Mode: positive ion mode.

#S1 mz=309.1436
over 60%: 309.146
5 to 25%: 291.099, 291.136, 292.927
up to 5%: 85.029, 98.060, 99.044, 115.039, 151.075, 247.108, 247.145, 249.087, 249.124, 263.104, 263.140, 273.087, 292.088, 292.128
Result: By mass alone: 151.075 C9H11O2+, 115.039 C5H7O3+, 99.044 C5H7O2+, 98.060 C5H8NO+, 85.029 C4H5O2+. No confident formula. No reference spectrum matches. tR 1.2 min.

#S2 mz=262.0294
over 60%: 130.041 [C4H5FN3O+]
Result: Tentatively Emtricitabine carboxylic acid, Nc1nc(=O)n(C2CSC(C(=O)O)O2)cc1F (C8H8FN3O4S, [M+H]+). tR 1.2 min.
Chance of each structure for C8H8FN3O4S [M+H]+: 57% Emtricitabine carboxylic acid, Nc1nc(=O)n(C2CSC(C(=O)O)O2)cc1F | 43% something else

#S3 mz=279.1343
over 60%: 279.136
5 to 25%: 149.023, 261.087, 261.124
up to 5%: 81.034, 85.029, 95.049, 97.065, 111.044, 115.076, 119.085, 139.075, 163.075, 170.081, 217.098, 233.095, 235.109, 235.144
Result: Neutral losses: H2O to 261.124, CO2 to 235.144. By mass alone: 170.081 C8H12NO3+, 139.075 C8H11O2+, 119.085 C9H11+, 115.076 C6H11O2+, 111.044 C6H7O2+, 97.065 C6H9O+, 95.049 C6H7O+, 85.029 C4H5O2+, 81.034 C5H5O+. No confident formula. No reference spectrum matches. tR 1.2 min.

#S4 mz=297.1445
over 60%: 122.071 [C6H8N3+], 297.146 [C15H17N6O+ precursor]
5 to 25%: 165.102 [C9H13N2O+], 188.119 [C11H14N3+], 205.145, 269.107, 279.095, 279.137
up to 5%: 81.045 [C4H5N2+], 251.099
Result: Ion formula probably C15H17N6O+. tR 1.3 min.

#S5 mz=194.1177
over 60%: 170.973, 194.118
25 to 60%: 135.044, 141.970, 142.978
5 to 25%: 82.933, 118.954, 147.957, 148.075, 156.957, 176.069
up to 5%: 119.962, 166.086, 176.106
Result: Ion formula C11H16NO2+; adduct and structure open. A better scan would help confirm this. tR 1.3 min.

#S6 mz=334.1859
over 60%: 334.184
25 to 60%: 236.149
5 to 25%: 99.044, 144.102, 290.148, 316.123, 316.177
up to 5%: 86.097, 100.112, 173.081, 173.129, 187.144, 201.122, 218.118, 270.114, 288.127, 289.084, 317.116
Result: By mass alone: 173.081 C8H13O4+, 144.102 C7H14NO2+, 100.112 C6H14N+, 99.044 C5H7O2+, 86.097 C5H12N+. No confident formula. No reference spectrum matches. tR 1.3 min.

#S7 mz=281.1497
over 60%: 281.150 [C14H21N2O4+ precursor]
5 to 25%: 120.081 [C8H10N+], 123.079, 134.096 [C9H12N+], 263.103, 263.139 [C14H19N2O3+ loss of H2O]
up to 5%: 84.081 [C5H10N+], 122.071, 150.055 [C8H8NO2+], 167.082 [C8H11N2O2+], 217.097 [C12H13N2O2+ loss of C2H8O2], 235.108 [C12H15N2O3+ loss of C2H6O], 237.123 [C12H17N2O3+ loss of C2H4O], 245.092, 245.129 [C14H17N2O2+ loss of 2 H2O], 263.021, 263.066, 264.135
Result: Ion C14H21N2O4+, likely [M+H]+ of C14H20N2O4; structure open. Likely class: Carboxylic acids and derivatives. tR 1.4 min.
Chance of each structure for C14H20N2O4 [M+H]+: 13% CNC(Cc1ccccc1)C(=O)NC(C(=O)O)C(C)O | 6% 2-[[4-(dimethylamino)phenyl]methylamino]pentanedioic acid, CN(C)c1ccc(CNC(CCC(=O)O)C(=O)O)cc1 | 81% something else

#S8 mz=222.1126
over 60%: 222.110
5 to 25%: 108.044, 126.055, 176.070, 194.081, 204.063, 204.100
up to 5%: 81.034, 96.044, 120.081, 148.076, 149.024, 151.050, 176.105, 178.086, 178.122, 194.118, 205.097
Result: Neutral losses: CO to 194.118, C2H4 to 194.081, CO2 to 178.122, C2H6O to 176.070. By mass alone: 126.055 C6H8NO2+, 120.081 C8H10N+, 108.044 C6H6NO+, 96.044 C5H6NO+, 81.034 C5H5O+. Possible markers: 120.081 (phenylalanine immonium). No confident formula. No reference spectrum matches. tR 1.4 min.

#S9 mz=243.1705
over 60%: 243.170 [C12H23N2O3+ precursor]
5 to 25%: 171.113 [C8H15N2O2+ loss of C4H8O], 180.064
up to 5%: 84.081 [C5H10N+], 98.060 [C5H8NO+], 100.076 [C5H10NO+], 127.050 [C5H7N2O2+], 130.008, 140.107 [C8H14NO+], 148.018, 154.086 [C8H12NO2+ loss of C4H11NO], 179.056, 197.129 [C10H17N2O2+ loss of C2H6O], 212.054, 215.139 [C10H19N2O3+ loss of C2H4], 225.074, 225.125, 225.159 [C12H21N2O2+ loss of H2O]
Result: Ion formula probably C12H23N2O3+. tR 1.5 min.

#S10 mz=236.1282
over 60%: 236.128 [C13H18NO3+ precursor]
5 to 25%: 218.116
up to 5%: 120.081 [C8H10N+], 136.075 [C8H10NO+], 148.075 [C9H10NO+ loss of C4H8O2], 150.091 [C9H12NO+ loss of C4H6O2], 164.106 [C10H14NO+ loss of C3H4O2], 174.128 [C12H16N+ loss of CH2O3], 176.069, 176.107 [C11H14NO+ loss of C2H4O2], 177.066, 190.085, 190.121, 192.101 [C11H14NO2+ loss of C2H4O], 208.094, 218.079, 219.075, 219.113
Result: Ion formula probably C13H18NO3+. A better scan would help confirm this. tR 1.6 min.
Chance of each structure for C13H17NO3 [M+H]+: 7% 1-(4-ethoxyphenyl)-5-hydroxypiperidin-2-one, CCOc1ccc(N2CC(O)CCC2=O)cc1 | 3% Virosine B, O=C1C=C2CC3C(O)CC2(O1)C1CCCCN31 | 90% something else

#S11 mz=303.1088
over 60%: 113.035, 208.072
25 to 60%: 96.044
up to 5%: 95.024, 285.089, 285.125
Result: Candidate ion formulas, none certain: C14H15N4O4+, score 0.63. The first would be C14H14N4O4 as [M+H]+. If C14H15N4O4+: main product ions: 208.072 C9H10N3O3+, 113.035 C4H5N2O2+, 96.044 C5H6NO+, 95.024 C4H3N2O+. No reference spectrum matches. tR 1.6 min.

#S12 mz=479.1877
over 60%: 138.055 [C7H8NO2+]
25 to 60%: 168.066 [C8H10NO3+], 186.076 [C8H12NO4+], 204.087 [C8H14NO5+]
5 to 25%: 84.045 [C4H6NO+], 98.060 [C5H8NO+], 126.055 [C6H8NO2+], 144.066 [C6H10NO3+], 276.108 [C11H18NO7+]
Result: Likely (NAG)(NAM)-None, CC(=O)NC1C(OC2C(CO)OC(O)C(NC(C)=O)C2OC(C)C(=O)O)OC(CO)C(O)C1O or a close isomer (C19H32N2O13, [M+H-H2O]+). tR 1.6 min.
Chance of each structure: 48% (NAG)(NAM)-None, CC(=O)NC1C(OC2C(CO)OC(O)C(NC(C)=O)C2OC(C)C(=O)O)OC(CO)C(O)C1O as [M+H-H2O]+ | 7% (NAG)(anNAM)-None, CC(=O)NC1C(OC2C3COC(O3)C(NC(C)=O)C2OC(C)C(=O)O)OC(CO)C(O)C1O as [M+H]+ | 7% beta-MurNAc-(1->4)-GlcpNAc, CC(=O)NC1C(O)OC(CO)C(OC2OC(CO)C(O)C(OC(C)C(=O)O)C2NC(C)=O)C1O as [M+H-H2O]+ | 3% CC(=O)NC1C(OC(=O)C(C)OC2C(O)C(CO)OC(O)C2NC(C)=O)OC(CO)C(O)C1O as [M+H-H2O]+ | 35% something else

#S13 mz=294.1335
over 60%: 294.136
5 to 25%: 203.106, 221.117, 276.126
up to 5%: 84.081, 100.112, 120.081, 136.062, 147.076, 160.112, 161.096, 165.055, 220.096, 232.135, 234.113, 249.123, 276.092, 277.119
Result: Neutral losses: C2H4O2 to 234.113. By mass alone: 160.112 C11H14N+, 147.076 C5H11N2O3+, 120.081 C8H10N+, 100.112 C6H14N+, 84.081 C5H10N+. Possible markers: 120.081 (phenylalanine immonium), 84.081 (lysine or pipecolate immonium). No confident formula. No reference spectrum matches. tR 1.7 min.

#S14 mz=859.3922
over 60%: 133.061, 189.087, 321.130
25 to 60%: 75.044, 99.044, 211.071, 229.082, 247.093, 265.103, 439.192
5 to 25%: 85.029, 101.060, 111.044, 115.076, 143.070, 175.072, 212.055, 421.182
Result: By mass alone: 143.070 C7H11O3+, 115.076 C6H11O2+, 111.044 C6H7O2+, 101.060 C5H9O2+, 99.044 C5H7O2+, 85.029 C4H5O2+, 75.044 C3H7O2+. No confident formula. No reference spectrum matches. tR 1.8 min.

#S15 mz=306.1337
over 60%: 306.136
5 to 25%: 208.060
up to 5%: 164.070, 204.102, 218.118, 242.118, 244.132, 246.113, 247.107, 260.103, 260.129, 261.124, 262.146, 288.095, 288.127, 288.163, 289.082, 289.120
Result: No confident formula. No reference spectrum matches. tR 1.8 min.

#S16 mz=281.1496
over 60%: 281.150 [C14H21N2O4+ precursor]
25 to 60%: 134.096 [C9H12N+]
5 to 25%: 122.071, 123.079, 263.103, 263.140 [C14H19N2O3+ loss of H2O]
up to 5%: 84.081 [C5H10N+], 120.081 [C8H10N+], 165.077, 217.100, 221.092 [C11H13N2O3+ loss of C3H8O], 221.129 [C12H17N2O2+ loss of C2H4O2], 235.109, 235.145 [C13H19N2O2+ loss of CH2O2], 237.161 [C13H21N2O2+ loss of CO2], 263.021, 263.066, 264.134
Result: Ion C14H21N2O4+, likely [M+H]+ of C14H20N2O4; structure open. Likely class: Carboxylic acids and derivatives. tR 1.9 min.
Chance of each structure for C14H20N2O4 [M+H]+: 13% CNC(Cc1ccccc1)C(=O)NC(C(=O)O)C(C)O | 6% 2-[[4-(dimethylamino)phenyl]methylamino]pentanedioic acid, CN(C)c1ccc(CNC(CCC(=O)O)C(=O)O)cc1 | 81% something else

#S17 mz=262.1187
over 60%: 262.115
25 to 60%: 173.071 [C10H9N2O+ loss of C3H7NO2], 244.108 [C13H14N3O2+ loss of H2O]
5 to 25%: 189.066 [C10H9N2O2+ loss of C3H7NO], 191.082 [C10H11N2O2+ loss of C3H5NO], 216.116, 217.061 [C11H9N2O3+ loss of C2H7N], 218.129 [C12H16N3O+ loss of CO2], 244.134
up to 5%: 145.076 [C9H9N2+], 146.084 [C9H10N2+•], 200.144, 202.084, 203.095, 216.139, 217.096, 227.093, 245.092 [C13H13N2O3+ loss of NH3]
Result: Ion C13H16N3O3+, likely [M+H]+ of C13H15N3O3; structure open. tR 2.0 min.

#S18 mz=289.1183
over 60%: 289.120 [C15H17N2O4+ precursor]
5 to 25%: 271.108 [C15H15N2O3+ loss of H2O]
up to 5%: 84.081 [C5H10N+], 86.096 [C5H12N+], 109.065 [C7H9O+], 113.059 [C6H9O2+], 121.065 [C8H9O+], 126.091 [C7H12NO+], 130.086 [C6H12NO2+], 155.034 [C7H7O4+], 209.129, 227.081 [C13H11N2O2+ loss of C2H6O2], 229.097 [C13H13N2O2+ loss of C2H4O2], 243.114 [C14H15N2O2+ loss of CH2O2], 245.093 [C13H13N2O3+ loss of C2H4O], 245.126, 245.165, 271.073
Result: Ion C15H17N2O4+, likely [M+H]+ of C15H16N2O4; structure open. tR 2.0 min.
Chance of each structure for C15H16N2O4 [M+H]+: 42% Apaziquone, Cn1c(C=CCO)c(CO)c2c1C(=O)C=C(N1CC1)C2=O | 58% something else

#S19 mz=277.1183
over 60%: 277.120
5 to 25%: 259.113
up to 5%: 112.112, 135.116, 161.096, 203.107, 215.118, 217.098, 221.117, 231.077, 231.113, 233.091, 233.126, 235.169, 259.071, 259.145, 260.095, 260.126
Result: Neutral losses: CH2O2 to 231.113, C2H4O2 to 217.098. By mass alone: 135.116 C10H15+, 112.112 C7H14N+. No confident formula. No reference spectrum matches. tR 2.0 min.

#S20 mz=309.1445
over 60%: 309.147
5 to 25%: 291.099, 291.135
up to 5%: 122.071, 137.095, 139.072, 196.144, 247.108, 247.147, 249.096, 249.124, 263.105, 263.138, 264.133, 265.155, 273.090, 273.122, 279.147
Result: Neutral losses: CO2 to 265.155, C2H4O2 to 249.124. By mass alone: 122.071 C6H8N3+. No confident formula. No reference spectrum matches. tR 2.1 min.

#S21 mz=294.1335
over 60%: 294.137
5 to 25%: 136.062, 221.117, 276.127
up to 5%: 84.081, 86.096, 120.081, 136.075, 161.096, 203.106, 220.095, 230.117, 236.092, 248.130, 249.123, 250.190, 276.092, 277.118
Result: Neutral losses: CH2O2 + H2O to 230.117. By mass alone: 136.075 C8H10NO+, 136.062 C5H6N5+, 120.081 C8H10N+, 86.096 C5H12N+, 84.081 C5H10N+. Possible markers: 136.075 (tyrosine immonium), 136.062 (protonated adenine), 120.081 (phenylalanine immonium). No confident formula. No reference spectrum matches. tR 2.1 min.

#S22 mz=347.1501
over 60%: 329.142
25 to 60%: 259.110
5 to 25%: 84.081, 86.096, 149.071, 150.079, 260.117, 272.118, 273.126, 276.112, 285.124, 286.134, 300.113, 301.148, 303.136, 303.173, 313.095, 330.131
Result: By mass alone: 86.096 C5H12N+, 84.081 C5H10N+. No confident formula. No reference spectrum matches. tR 2.1 min.

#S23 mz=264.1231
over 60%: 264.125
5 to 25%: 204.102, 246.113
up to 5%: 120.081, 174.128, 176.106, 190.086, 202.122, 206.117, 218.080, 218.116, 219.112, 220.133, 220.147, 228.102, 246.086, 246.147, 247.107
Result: Neutral losses: H2O to 246.113, 2 H2O to 228.102, C2H6O to 218.080, C2H4O2 to 204.102. Candidate ion formulas, none certain: C14H18NO4+, score 0.87. The first would be C14H17NO4 as [M+H]+. If C14H18NO4+: main product ions: 246.113 C14H16NO3+, 228.102 C14H14NO2+, 220.133 C13H18NO2+, 218.080 C12H12NO3+, 206.117 C12H16NO2+, 204.102 C12H14NO2+, 202.122 C13H16NO+, 190.086 C11H12NO2+, 176.106 C11H14NO+, 174.128 C12H16N+, 120.081 C8H10N+. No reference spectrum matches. tR 2.2 min.

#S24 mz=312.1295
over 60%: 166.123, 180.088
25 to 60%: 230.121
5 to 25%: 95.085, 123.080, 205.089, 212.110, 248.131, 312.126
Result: Neutral losses: C5H8O4 to 180.088. By mass alone: 95.085 C7H11+. Candidate ion formulas, none certain: C12H26NO4S2+, score 0.10. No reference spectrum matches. tR 2.2 min.

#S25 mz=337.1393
over 60%: 337.141 [C16H21N2O6+ precursor]
5 to 25%: 319.129 [C16H19N2O5+ loss of H2O]
up to 5%: 84.081 [C5H10N+], 111.044 [C6H7O2+], 126.091 [C7H12NO+], 273.122 [C15H17N2O3+ loss of CH2O2 + H2O], 275.140, 277.080, 277.119, 291.097 [C14H15N2O5+ loss of C2H6O], 291.134 [C15H19N2O4+ loss of CH2O2], 292.128, 293.153, 301.081, 301.118 [C16H17N2O4+ loss of 2 H2O], 319.091, 319.167, 320.117
Result: Ion C16H21N2O6+, likely [M+H]+ of C16H20N2O6; structure open. tR 2.2 min.

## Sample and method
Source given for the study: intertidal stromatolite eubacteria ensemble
Acquired on: Q Exactive
Sample metadata: method: C18 reverse phase, positive ESI, Q Exactive; site: S3; material: pool water (dissolved organic matter); setting: stromatolite barrage pool; extract: methanol (100%)
Study: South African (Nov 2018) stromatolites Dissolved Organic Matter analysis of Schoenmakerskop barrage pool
